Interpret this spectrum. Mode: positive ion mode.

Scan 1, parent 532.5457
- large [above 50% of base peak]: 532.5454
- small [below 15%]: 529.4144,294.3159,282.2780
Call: Tentative composition C36H70NO+. Elutes at 11.2 min.
Annotated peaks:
m/z 282.2780 C18H36NO+
m/z 294.3159 C20H40N+
m/z 532.5454 precursor
Chance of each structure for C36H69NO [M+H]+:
N-[(E)-octadec-9-enyl]octadec-9-enamide, CCCCCCCCC=CCCCCCCCCNC(=O)CCCCCCCC=CCCCCCCCC: 0.30
not listed: 0.70

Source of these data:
Instrument: maXis
Run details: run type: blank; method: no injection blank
Study: GFOP - Food - Plate15 grain
Tags: Global FoodOmics, GFOP, food, grain, metabolome, microbiome
